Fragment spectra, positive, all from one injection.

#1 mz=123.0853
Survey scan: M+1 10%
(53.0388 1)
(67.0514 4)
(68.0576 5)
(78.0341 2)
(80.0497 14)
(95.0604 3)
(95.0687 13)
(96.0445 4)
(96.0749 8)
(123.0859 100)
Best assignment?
Neutral losses: HCN to 96.0749. No formula scored well. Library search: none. tR 27.2 min. Collision energy 53.

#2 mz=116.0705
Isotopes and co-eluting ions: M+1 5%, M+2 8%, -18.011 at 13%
(54.0746 5)
(70.0655 100) = C4H8N+
(71.0130 39) = C3H3O2+
(82.9774 5)
(88.0396 25) = C3H6NO2+
(116.0709 16) = C5H10NO2+ (precursor)
Which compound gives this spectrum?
[M+H]+ of C5H9NO2; best candidate, uncertain: Proline, O=C(O)C1CCCN1. Class: Carboxylic acids and derivatives. tR 27.2 min. Collision energy 53.
Possible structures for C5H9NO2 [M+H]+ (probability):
Proline, O=C(O)C1CCCN1: 0.59
none of these: 0.41

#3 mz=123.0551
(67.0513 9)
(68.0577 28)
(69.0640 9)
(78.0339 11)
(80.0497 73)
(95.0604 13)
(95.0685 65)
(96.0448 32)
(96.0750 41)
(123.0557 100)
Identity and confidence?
Composition C6H7N2O+; not identified further. This scan alone may not settle the call. The spectrum may be mixed. tR 27.2 min. Collision energy 53.

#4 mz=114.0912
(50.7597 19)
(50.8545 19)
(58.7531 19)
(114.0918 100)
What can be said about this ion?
Best ion formula, uncertain: C6H12NO+. This scan alone may not settle the call. The spectrum may be mixed. tR 27.2 min. Collision energy 53.

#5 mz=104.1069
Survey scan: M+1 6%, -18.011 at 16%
(58.0657 23) = C3H8N+
(59.0735 2)
(60.0813 38) = C3H10N+
(83.0866 1)
(91.9500 2)
(104.1074 100) = C5H14NO+ (precursor)
What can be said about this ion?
[M]+ of C5H14NO; best candidate, uncertain: Choline, C[N+](C)(C)CCO. Class: Organonitrogen compounds. tR 27.3 min. Collision energy 53.
Possible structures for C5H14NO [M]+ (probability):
Choline, C[N+](C)(C)CCO: 0.67
none of these: 0.33

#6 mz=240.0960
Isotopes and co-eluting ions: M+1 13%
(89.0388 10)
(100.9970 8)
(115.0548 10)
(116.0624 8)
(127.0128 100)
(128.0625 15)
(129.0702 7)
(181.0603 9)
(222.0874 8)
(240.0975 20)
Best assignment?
Composition C13H17ClNO+; not identified further. The selected precursor is its M+2 isotope peak. tR 27.3 min. Collision energy 53.

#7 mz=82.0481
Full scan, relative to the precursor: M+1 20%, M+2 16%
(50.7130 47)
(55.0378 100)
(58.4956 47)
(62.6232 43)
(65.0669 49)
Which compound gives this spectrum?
Composition C4H5N2+; not identified further. The selected precursor is its M+1 isotope peak. tR 27.3 min. Collision energy 53.

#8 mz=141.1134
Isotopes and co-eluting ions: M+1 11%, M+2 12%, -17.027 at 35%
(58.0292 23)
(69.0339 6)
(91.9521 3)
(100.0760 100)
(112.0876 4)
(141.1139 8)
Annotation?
Best ion formula, uncertain: C6H13N4+. Much of the strong signal is not assigned to this ion. tR 27.3 min. Collision energy 53.

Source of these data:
Sample origin: Rattus norvegicus
Mass spectrometer: Thermo Q Exactive Orbitrap
Run details: dose: 15 mg/kg/day; time: 3 weeks treatment; material: serum; treatment: fluoxetine; health: control (group housed); group: Control
Project: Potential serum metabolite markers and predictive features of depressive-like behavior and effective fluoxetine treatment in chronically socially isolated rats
